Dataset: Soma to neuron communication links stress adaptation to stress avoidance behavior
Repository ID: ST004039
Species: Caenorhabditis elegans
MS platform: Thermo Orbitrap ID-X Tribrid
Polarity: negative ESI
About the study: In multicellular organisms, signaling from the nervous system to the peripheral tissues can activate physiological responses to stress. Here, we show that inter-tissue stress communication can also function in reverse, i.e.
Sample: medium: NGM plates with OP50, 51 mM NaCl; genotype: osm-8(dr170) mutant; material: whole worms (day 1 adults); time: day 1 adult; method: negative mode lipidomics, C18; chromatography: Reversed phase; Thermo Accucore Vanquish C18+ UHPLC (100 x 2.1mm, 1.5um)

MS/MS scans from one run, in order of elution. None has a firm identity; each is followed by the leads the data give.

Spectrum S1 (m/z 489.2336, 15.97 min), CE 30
57.0343	37% "C3H5O-"
59.0137	100% "C2H3O2-"
87.0092	57% "C3H3O3-"
236.0542	39%
289.8928	41%
Identity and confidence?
Best ion formula, uncertain: C23H37O11-. The spectrum may be mixed.

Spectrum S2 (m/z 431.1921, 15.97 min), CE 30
59.0139	100% "C2H3O2-"
87.0088	34% "C3H3O3-"
91.0826	24%
113.0608	30% "C6H9O2-"
334.1672	27%
What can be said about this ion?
Ion formula C20H31O10-; adduct and structure open. A better scan would help confirm this. The spectrum may be mixed.

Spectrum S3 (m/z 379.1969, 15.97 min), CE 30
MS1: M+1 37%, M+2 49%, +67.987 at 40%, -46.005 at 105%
59.0137	100% "C2H3O2-"
115.0038	57% "C4H3O4-"
119.1096	63%
344.0976	75%
Best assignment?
Best ion formula, uncertain: C17H31O9-. A better scan would help confirm this.

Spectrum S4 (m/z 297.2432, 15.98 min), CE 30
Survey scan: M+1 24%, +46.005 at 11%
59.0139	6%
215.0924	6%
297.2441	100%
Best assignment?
Ion formula C18H33O3-; adduct and structure open. A better scan would help confirm this.

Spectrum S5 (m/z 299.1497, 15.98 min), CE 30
53.9044	23%
59.0139	84% "C2H3O2-"
87.0090	44% "C3H3O3-"
152.9197	26%
217.0030	75%
299.1494	100% "C15H23O6- precursor"
Which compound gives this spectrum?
Ion formula C15H23O6-; adduct and structure open. A better scan would help confirm this. The spectrum may be mixed.

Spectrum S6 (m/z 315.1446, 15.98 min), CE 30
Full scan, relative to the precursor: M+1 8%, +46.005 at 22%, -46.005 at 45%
59.0138	100% "C2H3O2-"
59.0728	12%
78.0179	12%
87.0090	37% "C3H3O3-"
143.0706	13% "C7H11O3- loss of C8H12O4"
255.2316	17%
304.8056	13%
315.1432	27% "C15H23O7- precursor"
What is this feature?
Ion formula C15H23O7-; adduct and structure open. A better scan would help confirm this.

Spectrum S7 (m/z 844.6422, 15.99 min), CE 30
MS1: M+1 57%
89.0242	36% "C3H5O3-"
101.0244	42% "C4H5O3-"
113.0246	22% "C5H5O3-"
119.0347	38% "C4H7O4-"
143.0372	6%
153.1004	5%
179.0562	12% "C6H11O6-"
193.1078	5% "C8H17O5-"
266.2492	7% "C17H32NO-"
281.2486	100% "C18H33O2-"
355.3198	5%
380.3544	11% "C24H46NO2-"
506.3590	10%
604.4537	7%
604.5692	69%
605.5675	7%
622.5771	46% "C39H76NO4-"
770.6065	33% "C44H85NO7P- loss of C3H6O2"
784.6302	79%
785.6382	14%
Best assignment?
Best ion formula, uncertain: C47H91NO9P-.

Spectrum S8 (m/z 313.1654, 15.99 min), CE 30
59.0138	100% "C2H3O2-"
64.9335	17%
81.0571	16%
87.0088	26% "C3H3O3-"
91.0220	37%
179.0024	16%
255.1986	23%
313.1667	37% "C16H25O6- precursor"
Best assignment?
Best ion formula, uncertain: C16H25O6-. A better scan would help confirm this. The spectrum may be mixed.

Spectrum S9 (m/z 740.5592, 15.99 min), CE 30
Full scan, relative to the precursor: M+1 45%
112.9860	16%
180.1812	5%
191.9919	4%
279.2328	100% "C18H31O2-"
280.2389	7%
281.2488	21% "C18H33O2-"
290.0568	5%
740.5541	16% "C42H79NO7P- precursor"
Which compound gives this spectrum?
Best ion formula, uncertain: C42H79NO7P-.

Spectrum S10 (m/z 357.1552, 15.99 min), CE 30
59.0138	100% "C2H3O2-"
73.8927	22%
87.0089	48% "C3H3O3-"
87.9243	20%
Identity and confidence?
Best ion formula, uncertain: C17H25O8-. The spectrum may be mixed.

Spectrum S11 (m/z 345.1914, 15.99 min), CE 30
59.0137	100% "C2H3O2-"
87.0086	22% "C3H3O3-"
97.0663	19% "C6H9O-"
110.9788	12%
What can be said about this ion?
Best ion formula, uncertain: C17H29O7-. The spectrum may be mixed.

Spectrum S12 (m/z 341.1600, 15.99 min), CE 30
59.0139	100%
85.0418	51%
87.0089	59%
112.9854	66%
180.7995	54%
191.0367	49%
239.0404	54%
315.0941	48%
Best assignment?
Best ion formula, uncertain: C17H25O7-. A better scan would help confirm this. Much of the strong signal is not assigned to this ion. The spectrum may be mixed.

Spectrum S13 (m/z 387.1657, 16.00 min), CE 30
59.0138	100% "C2H3O2-"
86.8910	18%
87.0089	25% "C3H3O3-"
111.9765	18%
141.0170	40%
214.0070	17%
Best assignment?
Ion formula C18H27O9-; adduct and structure open. A better scan would help confirm this. The spectrum may be mixed.

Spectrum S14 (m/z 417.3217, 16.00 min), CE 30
53.9982	9%
57.0343	11% "C3H5O-"
59.0138	100% "C2H3O2-"
87.0089	17% "C3H3O3-"
96.8532	9%
143.0719	12% "C7H11O3-"
237.9917	9%
Best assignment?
Best ion formula, uncertain: C23H45O6-. A better scan would help confirm this. The spectrum may be mixed.

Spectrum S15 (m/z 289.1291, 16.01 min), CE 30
57.0348	8% "C3H5O-"
59.0138	100% "C2H3O2-"
60.0172	11%
97.0656	5% "C6H9O- loss of C7H12O6"
113.0615	7% "C6H9O2- loss of C7H12O5"
204.9753	8%
228.9752	9%
289.1307	8% "C13H21O7- precursor"
Identity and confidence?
Best ion formula, uncertain: C13H21O7-. The spectrum may be mixed.

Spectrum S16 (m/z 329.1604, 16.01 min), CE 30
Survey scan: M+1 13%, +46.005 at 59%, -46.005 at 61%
59.0138	100% "C2H3O2-"
134.0065	26%
143.0715	39% "C7H11O3- loss of C9H14O4"
329.1606	79% "C16H25O7- precursor"
Best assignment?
Best ion formula, uncertain: C16H25O7-. A better scan would help confirm this.
